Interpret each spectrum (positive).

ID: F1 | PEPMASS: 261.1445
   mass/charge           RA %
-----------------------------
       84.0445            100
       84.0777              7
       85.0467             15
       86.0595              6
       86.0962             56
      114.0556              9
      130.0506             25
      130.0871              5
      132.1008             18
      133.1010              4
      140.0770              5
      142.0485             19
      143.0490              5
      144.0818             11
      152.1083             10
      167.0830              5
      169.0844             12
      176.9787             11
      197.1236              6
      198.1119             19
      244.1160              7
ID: Best ion formula, uncertain: C11H21N2O5+. Likely class: Carboxylic acids and derivatives. A better scan would help confirm this. Observed at 3.0 min.
Annotated peaks: 198.1119 C10H16NO3+ loss of CH5NO2 | 133.1010 C10H13+ | 132.1008 C6H14NO2+ | 114.0556 C5H8NO2+ | 86.0962 C5H12N+ | 86.0595 C4H8NO+ | 84.0445 C4H6NO+

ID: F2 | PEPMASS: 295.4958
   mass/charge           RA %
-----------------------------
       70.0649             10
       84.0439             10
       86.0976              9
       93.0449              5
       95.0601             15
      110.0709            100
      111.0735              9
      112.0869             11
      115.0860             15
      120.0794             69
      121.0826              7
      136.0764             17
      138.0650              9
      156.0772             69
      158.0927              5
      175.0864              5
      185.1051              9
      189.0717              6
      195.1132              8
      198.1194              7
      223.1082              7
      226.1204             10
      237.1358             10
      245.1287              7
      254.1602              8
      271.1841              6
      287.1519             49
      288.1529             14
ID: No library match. Formula: undetermined. Low-mass fragments fit 95.0601 C5H7N2+, 93.0449 C5H5N2+, 84.0439 C4H6NO+, 70.0649 C4H8N+. Observed at 3.1 min.

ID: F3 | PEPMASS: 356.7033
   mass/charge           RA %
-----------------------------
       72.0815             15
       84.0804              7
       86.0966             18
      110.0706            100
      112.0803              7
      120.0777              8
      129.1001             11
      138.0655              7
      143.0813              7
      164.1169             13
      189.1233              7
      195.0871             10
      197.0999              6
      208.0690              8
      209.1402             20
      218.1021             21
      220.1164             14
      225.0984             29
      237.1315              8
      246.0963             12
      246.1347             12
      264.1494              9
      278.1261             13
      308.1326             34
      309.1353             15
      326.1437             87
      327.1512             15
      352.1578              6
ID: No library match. Formula: undetermined. Low-mass fragments fit 143.0813 C6H11N2O2+, 138.0655 C6H8N3O+, 110.0706 C5H8N3+, 86.0966 C5H12N+, 84.0804 C5H10N+. Possible markers: 110.0706 (histidine immonium), 86.0966 (leucine or isoleucine immonium). Observed at 3.2 min.

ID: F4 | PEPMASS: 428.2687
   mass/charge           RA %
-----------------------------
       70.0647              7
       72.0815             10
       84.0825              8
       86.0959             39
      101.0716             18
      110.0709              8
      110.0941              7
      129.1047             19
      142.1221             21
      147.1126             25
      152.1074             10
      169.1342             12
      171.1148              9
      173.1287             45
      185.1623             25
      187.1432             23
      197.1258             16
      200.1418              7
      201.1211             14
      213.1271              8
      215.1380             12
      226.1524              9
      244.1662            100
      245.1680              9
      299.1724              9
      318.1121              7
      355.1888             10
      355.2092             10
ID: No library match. Formula: undetermined. Low-mass fragments fit 173.1287 C8H17N2O2+, 147.1126 C6H15N2O2+, 142.1221 C8H16NO+, 110.0709 C5H8N3+, 86.0959 C5H12N+, 70.0647 C4H8N+. Possible markers: 86.0959 (leucine or isoleucine immonium). Observed at 3.5 min.

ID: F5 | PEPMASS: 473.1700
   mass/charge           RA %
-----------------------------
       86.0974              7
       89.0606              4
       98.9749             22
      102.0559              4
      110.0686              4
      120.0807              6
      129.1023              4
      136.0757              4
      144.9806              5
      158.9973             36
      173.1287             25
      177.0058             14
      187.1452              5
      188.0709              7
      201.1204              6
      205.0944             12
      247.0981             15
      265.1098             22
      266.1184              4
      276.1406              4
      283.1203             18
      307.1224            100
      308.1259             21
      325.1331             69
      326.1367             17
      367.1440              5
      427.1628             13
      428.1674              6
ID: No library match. Formula candidates: C19H29N4O8S+ (88% of fragment height). Losses from the precursor: CH2O2 to 427.1628. Low-mass fragments fit 173.1287 C8H17N2O2+, 120.0807 C8H10N+. Observed at 3.7 min.

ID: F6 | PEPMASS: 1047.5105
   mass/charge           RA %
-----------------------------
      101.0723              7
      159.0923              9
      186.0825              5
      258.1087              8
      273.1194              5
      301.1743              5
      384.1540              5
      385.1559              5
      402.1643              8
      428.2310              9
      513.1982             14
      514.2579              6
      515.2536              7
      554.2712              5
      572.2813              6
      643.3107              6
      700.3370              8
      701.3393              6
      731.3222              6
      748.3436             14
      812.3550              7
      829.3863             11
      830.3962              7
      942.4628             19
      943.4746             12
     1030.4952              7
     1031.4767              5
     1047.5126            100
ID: Tentatively Bremelanotide, CCCCC(NC(C)=O)C(=O)NC1CC(=O)NCCCCC(C(=O)O)NC(=O)C(Cc2c[nH]c3ccccc23)NC(=O)C(CCCNC(=N)N)NC(=O)C(Cc2ccccc2)NC(=O)C(Cc2cnc[nH]2)NC1=O or a related isomer (C50H68N14O10, [M+Na]+). A better scan would help confirm this. Observed at 3.7 min.
Ranked candidates for C50H68N14O10 [M+Na]+: Bremelanotide, CCCCC(NC(C)=O)C(=O)NC1CC(=O)NCCCCC(C(=O)O)NC(=O)C(Cc2c[nH]c3ccccc23)NC(=O)C(CCCNC(=N)N)NC(=O)C(Cc2ccccc2)NC(=O)C(Cc2cnc[nH]2)NC1=O (54%) | not listed (46%)
Annotated peaks: 1047.5126 C50H68N14NaO10+ (precursor) | 1031.4767 C49H64N14NaO10+ loss of CH4 | 942.4628 C44H63N12NaO10+• | 159.0923 C10H11N2+

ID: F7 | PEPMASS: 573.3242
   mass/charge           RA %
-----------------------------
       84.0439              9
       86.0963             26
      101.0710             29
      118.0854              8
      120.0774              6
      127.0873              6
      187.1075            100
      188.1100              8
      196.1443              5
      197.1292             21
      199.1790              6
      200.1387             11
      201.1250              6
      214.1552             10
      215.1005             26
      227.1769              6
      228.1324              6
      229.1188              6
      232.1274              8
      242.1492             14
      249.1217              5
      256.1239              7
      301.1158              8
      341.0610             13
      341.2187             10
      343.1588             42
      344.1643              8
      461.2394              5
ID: C25H45N6O9+; most likely C25H44N6O9 as [M+H]+. No structure assigned. Observed at 3.8 min.
Ranked candidates for C25H44N6O9 [M+H]+: CC(C)CC(NC(=O)C(CCC(N)=O)NC(=O)C(NC(=O)C(N)CC(=O)O)C(C)C)C(=O)NC(C(=O)O)C(C)C (in silico) (7%) | CCC(C)C(NC(=O)C(CCC(N)=O)NC(=O)C(NC(=O)C(N)CC(=O)O)C(C)C)C(=O)NC(C(=O)O)C(C)C (in silico) (4%) | not listed (89%)
Annotated peaks: 461.2394 C23H33N4O6+ | 242.1492 C11H20N3O3+ | 215.1005 C7H13N5O3+• | 214.1552 C10H20N3O2+ | 200.1387 C9H18N3O2+ | 196.1443 C10H18N3O+ | 187.1075 C8H15N2O3+ | 127.0873 C6H11N2O+ | 120.0774 C3H10N3O2+ | 118.0854 C5H12NO2+ | 101.0710 C4H9N2O+ | 86.0963 C5H12N+ | 84.0439 C4H6NO+

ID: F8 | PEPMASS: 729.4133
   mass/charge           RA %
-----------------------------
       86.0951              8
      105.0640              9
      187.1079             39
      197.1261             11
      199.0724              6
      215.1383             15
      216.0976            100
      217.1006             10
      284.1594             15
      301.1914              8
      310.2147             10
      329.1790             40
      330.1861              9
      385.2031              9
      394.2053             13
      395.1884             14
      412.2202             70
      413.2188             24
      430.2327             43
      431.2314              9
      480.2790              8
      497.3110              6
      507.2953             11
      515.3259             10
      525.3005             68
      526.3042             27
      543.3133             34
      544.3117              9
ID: Best ion formula, uncertain: C32H57N8O11+. Observed at 3.8 min.
Annotated peaks: 544.3117 C27H46NO10+ | 430.2327 C23H32N3O5+ | 413.2188 C24H31NO5+• | 412.2202 C20H32N2O7+• | 395.1884 C13H27N6O8+ | 394.2053 C17H32NO9+ | 385.2031 C12H29N6O8+ | 330.1861 C11H28N3O8+ | 329.1790 C13H29O9+ | 301.1914 C18H25N2O2+ | 284.1594 C13H22N3O4+ | 216.0976 C8H14N3O4+ | 215.1383 C10H19N2O3+ | 199.0724 C9H7N6+ | 187.1079 C8H15N2O3+

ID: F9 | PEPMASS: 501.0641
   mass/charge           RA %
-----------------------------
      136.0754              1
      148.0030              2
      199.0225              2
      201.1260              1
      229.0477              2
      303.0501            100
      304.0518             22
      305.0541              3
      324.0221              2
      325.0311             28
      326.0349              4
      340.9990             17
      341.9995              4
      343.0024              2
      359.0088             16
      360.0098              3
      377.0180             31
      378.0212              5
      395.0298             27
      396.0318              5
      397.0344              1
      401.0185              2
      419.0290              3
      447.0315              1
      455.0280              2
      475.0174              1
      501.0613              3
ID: Tentatively Quercetin-3-O-glucuronide, O=C(O)C1OC(Oc2c(-c3ccc(O)c(O)c3)oc3cc(O)cc(O)c3c2=O)C(O)C(O)C1O or a related isomer (C21H18O13, [M+Na]+). Likely class: Flavonoids. Observed at 3.8 min.
Ranked candidates for C21H18O13 [M+Na]+: Quercetin-3-O-glucuronide, O=C(O)C1OC(Oc2c(-c3ccc(O)c(O)c3)oc3cc(O)cc(O)c3c2=O)C(O)C(O)C1O (30%) | Hypolaetin 8-glucuronide, O=C(O)C1OC(Oc2c(O)cc(O)c3c(=O)cc(-c4ccc(O)c(O)c4)oc23)C(O)C(O)C1O (7%) | O=C(O)C1OC(Oc2cc3oc(-c4ccc(O)c(O)c4)cc(=O)c3c(O)c2O)C(O)C(O)C1O (5%) | not listed (58%)
Annotated peaks: 501.0613 C21H18NaO13+ (precursor) | 325.0311 C15H10NaO7+ | 303.0501 C15H11O7+

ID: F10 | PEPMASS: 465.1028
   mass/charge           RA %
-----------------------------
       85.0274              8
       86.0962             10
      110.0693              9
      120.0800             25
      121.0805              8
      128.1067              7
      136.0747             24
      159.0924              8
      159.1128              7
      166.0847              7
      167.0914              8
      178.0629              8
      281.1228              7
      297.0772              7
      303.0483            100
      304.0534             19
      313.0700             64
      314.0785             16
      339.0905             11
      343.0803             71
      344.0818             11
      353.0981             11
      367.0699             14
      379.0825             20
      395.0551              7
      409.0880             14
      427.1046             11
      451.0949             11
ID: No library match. Formula: undetermined. Losses from the precursor: C6H10O5 to 303.0483. Low-mass fragments fit 159.1128 C7H15N2O2+, 128.1067 C7H14NO+, 120.0800 C8H10N+, 86.0962 C5H12N+. Possible markers: 120.0800 (phenylalanine immonium). Observed at 3.9 min.

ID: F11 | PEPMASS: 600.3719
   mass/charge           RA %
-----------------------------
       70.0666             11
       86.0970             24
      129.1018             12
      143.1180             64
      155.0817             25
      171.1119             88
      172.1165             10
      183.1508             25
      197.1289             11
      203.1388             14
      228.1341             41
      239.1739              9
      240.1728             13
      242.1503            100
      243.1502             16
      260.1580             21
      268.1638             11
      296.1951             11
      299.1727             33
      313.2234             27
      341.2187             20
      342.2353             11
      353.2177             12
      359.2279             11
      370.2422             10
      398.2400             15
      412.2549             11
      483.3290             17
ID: C27H50N7O8+; most likely C27H49N7O8 as [M+H]+. No structure assigned. Observed at 3.9 min.
Annotated peaks: 483.3290 C23H43N6O5+ | 412.2549 C19H34N5O5+ | 398.2400 C18H32N5O5+ | 370.2422 C16H36NO8+ | 359.2279 C16H31N4O5+ | 353.2177 C17H29N4O4+ | 342.2353 C12H32N5O6+ | 313.2234 C15H29N4O3+ | 296.1951 C13H24N6O2+• | 268.1638 C11H20N6O2+• | 242.1503 C11H20N3O3+ | 228.1341 C10H18N3O3+ | 203.1388 C9H19N2O3+ | 197.1289 C10H17N2O2+ | 171.1119 C8H15N2O2+ | 155.0817 C7H11N2O2+ | 143.1180 C7H15N2O+ | 129.1018 C6H13N2O+ | 86.0970 C5H12N+

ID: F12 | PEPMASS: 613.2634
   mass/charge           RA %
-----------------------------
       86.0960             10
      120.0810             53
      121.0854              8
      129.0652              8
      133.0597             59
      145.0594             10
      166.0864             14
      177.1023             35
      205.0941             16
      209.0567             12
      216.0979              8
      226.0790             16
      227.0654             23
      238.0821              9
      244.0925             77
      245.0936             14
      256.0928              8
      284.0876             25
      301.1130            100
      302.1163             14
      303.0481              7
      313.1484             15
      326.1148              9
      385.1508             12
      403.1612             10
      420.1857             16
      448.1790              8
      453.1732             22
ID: Best ion formula, uncertain: C29H37N6O9+. A better scan would help confirm this. Observed at 3.9 min.
Annotated peaks: 420.1857 C19H26N5O6+ | 403.1612 C19H23N4O6+ | 385.1508 C19H21N4O5+ | 313.1484 C12H25O9+ | 301.1130 C11H17N4O6+ | 284.0876 C11H14N3O6+ | 256.0928 C10H14N3O5+ | 244.0925 C9H14N3O5+ | 238.0821 C10H12N3O4+ | 227.0654 C9H11N2O5+ | 216.0979 C8H14N3O4+ | 177.1023 C10H13N2O+ | 166.0864 C9H12NO2+ | 133.0597 C4H9N2O3+ | 129.0652 C5H9N2O2+ | 120.0810 C8H10N+ | 86.0960 C5H12N+

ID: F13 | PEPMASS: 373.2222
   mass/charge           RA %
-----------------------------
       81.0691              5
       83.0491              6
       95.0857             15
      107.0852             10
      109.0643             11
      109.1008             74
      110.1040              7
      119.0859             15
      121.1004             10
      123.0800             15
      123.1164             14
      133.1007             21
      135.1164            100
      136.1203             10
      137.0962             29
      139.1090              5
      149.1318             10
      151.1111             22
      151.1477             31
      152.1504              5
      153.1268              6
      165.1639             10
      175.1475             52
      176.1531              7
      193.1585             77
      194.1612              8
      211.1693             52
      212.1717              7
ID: C19H33O7+; most likely C19H32O7 as [M+H]+. No structure assigned. Likely class: Fatty Acyls. Observed at 4.1 min.
Ranked candidates for C19H32O7 [M+H]+: CC1=CC(=O)CC(C)(C)C1CCC(C)OC1OC(CO)C(O)C(O)C1O (12%) | not listed (88%)
Annotated peaks: 211.1693 C13H23O2+ | 193.1585 C13H21O+ | 175.1475 C13H19+ | 165.1639 C12H21+ | 153.1268 C10H17O+ | 151.1477 C11H19+ | 151.1111 C10H15O+ | 149.1318 C11H17+ | 137.0962 C9H13O+ | 135.1164 C10H15+ | 133.1007 C10H13+ | 123.1164 C9H15+ | 123.0800 C8H11O+ | 121.1004 C9H13+ | 119.0859 C9H11+ | 109.1008 C8H13+ | 109.0643 C7H9O+ | 107.0852 C8H11+ | 95.0857 C7H11+ | 83.0491 C5H7O+ | 81.0691 C6H9+

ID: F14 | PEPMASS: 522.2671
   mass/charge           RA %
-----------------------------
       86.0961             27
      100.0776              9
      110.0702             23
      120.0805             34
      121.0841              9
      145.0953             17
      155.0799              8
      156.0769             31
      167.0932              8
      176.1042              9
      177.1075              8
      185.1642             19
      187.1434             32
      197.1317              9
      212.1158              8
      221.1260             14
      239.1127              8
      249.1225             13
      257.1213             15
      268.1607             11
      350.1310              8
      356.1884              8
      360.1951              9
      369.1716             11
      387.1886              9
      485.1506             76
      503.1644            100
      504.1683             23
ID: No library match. Formula: undetermined. Low-mass fragments fit 120.0805 C8H10N+, 86.0961 C5H12N+. Possible markers: 120.0805 (phenylalanine immonium), 86.0961 (leucine or isoleucine immonium). Observed at 4.2 min.

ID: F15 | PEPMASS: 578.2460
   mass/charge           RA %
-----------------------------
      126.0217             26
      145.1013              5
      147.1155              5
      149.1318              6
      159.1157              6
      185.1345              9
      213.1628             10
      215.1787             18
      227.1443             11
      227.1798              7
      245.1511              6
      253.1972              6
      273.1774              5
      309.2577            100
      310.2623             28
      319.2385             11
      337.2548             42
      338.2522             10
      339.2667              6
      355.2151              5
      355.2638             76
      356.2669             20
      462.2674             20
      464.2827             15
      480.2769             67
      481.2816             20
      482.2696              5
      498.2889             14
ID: C26H44NO9S2+; most likely C26H43NO9S2 as [M+H]+. No structure assigned. Likely class: Steroids and steroid derivatives. Observed at 4.6 min.
Ranked candidates for C26H43NO9S2 [M+H]+: CC(CCC(=O)NCCS(=O)(=O)O)C1CCC2C3CCC4CC(OS(=O)(=O)O)CCC4(C)C3CC(=O)C12C (in silico) (15%) | not listed (85%)
Annotated peaks: 498.2889 C26H44NO6S+ loss of SO3 | 480.2769 C26H42NO5S+ loss of H2O4S | 464.2827 C22H42NO9+ | 462.2674 C22H40NO9+ | 355.2638 C24H35O2+ | 355.2151 C16H35O6S+ | 339.2667 C24H35O+ | 338.2522 C16H36NO6+ | 337.2548 C21H37OS+ | 309.2577 C23H33+ | 253.1972 C16H29S+ | 227.1798 C17H23+ | 215.1787 C16H23+ | 213.1628 C16H21+ | 185.1345 C11H21S+ | 159.1157 C12H15+ | 149.1318 C11H17+ | 145.1013 C11H13+ | 126.0217 C2H8NO3S+

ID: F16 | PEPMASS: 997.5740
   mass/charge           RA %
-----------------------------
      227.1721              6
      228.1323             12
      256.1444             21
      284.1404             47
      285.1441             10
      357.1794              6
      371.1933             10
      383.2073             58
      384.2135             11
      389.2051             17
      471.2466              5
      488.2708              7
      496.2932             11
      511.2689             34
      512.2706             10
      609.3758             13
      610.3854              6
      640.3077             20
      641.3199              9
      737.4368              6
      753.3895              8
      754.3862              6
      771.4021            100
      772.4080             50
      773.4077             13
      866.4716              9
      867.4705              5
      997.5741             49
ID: Best ion formula, uncertain: C49H77N10O12+. Observed at 4.7 min.
Annotated peaks: 997.5741 C49H77N10O12+ (precursor) | 754.3862 C36H52N9O9+ | 383.2073 C21H27N4O3+ | 371.1933 C17H23N8O2+ | 357.1794 C20H25N2O4+ | 284.1404 C18H20O3+• | 256.1444 C15H18N3O+ | 228.1323 C8H16N6O2+• | 227.1721 C8H19N8+

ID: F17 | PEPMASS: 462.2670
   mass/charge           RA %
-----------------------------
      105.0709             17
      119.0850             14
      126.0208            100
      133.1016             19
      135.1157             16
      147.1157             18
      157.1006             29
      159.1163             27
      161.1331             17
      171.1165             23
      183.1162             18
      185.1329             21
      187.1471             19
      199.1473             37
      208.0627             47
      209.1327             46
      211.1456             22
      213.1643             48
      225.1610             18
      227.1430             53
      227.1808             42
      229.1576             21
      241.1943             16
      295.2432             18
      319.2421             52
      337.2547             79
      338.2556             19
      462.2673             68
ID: Best ion formula, uncertain: C26H40NO4S+. May be an in-source fragment. Observed at 4.9 min.
Annotated peaks: 462.2673 C26H40NO4S+ (precursor) | 337.2547 C21H37OS+ | 319.2421 C24H31+ | 241.1943 C18H25+ | 229.1576 C16H21O+ | 227.1430 C16H19O+ | 213.1643 C16H21+ | 209.1327 C16H17+ | 208.0627 C7H14NO4S+ | 199.1473 C15H19+ | 187.1471 C14H19+ | 185.1329 C14H17+ | 183.1162 C14H15+ | 171.1165 C13H15+ | 159.1163 C12H15+ | 157.1006 C12H13+ | 147.1157 C11H15+ | 135.1157 C10H15+ | 133.1016 C10H13+ | 126.0208 C2H8NO3S+ | 119.0850 C9H11+

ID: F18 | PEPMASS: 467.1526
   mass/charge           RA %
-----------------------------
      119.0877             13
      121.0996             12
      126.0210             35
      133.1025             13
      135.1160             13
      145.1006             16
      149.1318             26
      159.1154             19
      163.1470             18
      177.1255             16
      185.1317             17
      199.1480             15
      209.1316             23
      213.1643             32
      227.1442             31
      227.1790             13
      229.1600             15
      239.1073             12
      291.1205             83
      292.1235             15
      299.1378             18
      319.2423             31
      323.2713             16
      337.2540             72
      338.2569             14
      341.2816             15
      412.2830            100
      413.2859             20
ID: Composition C20H28NaO11+; not identified further. A better scan would help confirm this. Observed at 5.2 min.

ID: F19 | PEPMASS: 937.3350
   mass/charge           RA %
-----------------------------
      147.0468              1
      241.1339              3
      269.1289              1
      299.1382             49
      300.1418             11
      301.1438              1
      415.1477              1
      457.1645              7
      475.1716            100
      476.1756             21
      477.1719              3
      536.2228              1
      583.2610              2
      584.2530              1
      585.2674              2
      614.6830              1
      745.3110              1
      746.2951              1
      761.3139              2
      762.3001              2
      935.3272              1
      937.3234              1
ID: Tentatively Bilirubin diglucuronide, C=CC1=C(C)C(=Cc2[nH]c(Cc3[nH]c(C=C4NC(=O)C(C)=C4C=C)c(C)c3CCC(=O)OC3OC(C(=O)O)C(O)C(O)C3O)c(CCC(=O)OC3OC(C(=O)O)C(O)C(O)C3O)c2C)NC1=O or a related isomer (C45H52N4O18, [M+H]+). Likely class: Tetrapyrroles and derivatives. Observed at 5.2 min.
Ranked candidates for C45H52N4O18 [M+H]+: Bilirubin diglucuronide, C=CC1=C(C)C(=Cc2[nH]c(Cc3[nH]c(C=C4NC(=O)C(C)=C4C=C)c(C)c3CCC(=O)OC3OC(C(=O)O)C(O)C(O)C3O)c(CCC(=O)OC3OC(C(=O)O)C(O)C(O)C3O)c2C)NC1=O (30%) | C=CC1=C(C)C(OC(=O)C2OC(O)C(O)C(O)C2O)=NC1=Cc1[nH]c(Cc2[nH]c(C=C3N=C(OC(=O)C4OC(O)C(O)C(O)C4O)C(C=C)=C3C)c(C)c2CCC(=O)O)c(CCC(=O)O)c1C (4%) | not listed (66%)
Annotated peaks: 937.3234 C45H53N4O18+ (precursor) | 475.1716 C23H27N2O9+ | 299.1382 C17H19N2O3+

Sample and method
Sample origin: Acinonyx jubatus
Mass spectrometer: maXis
Study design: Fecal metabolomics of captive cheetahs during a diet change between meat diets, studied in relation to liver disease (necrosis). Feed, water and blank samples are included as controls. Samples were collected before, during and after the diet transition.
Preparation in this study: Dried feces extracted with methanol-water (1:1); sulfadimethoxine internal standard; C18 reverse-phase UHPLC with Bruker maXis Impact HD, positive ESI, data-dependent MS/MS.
Health: healthy
Time: Day 7
Material: feces
Treatment: diet change to new meat diet
Method: C18 positive ESI maXis
Dataset: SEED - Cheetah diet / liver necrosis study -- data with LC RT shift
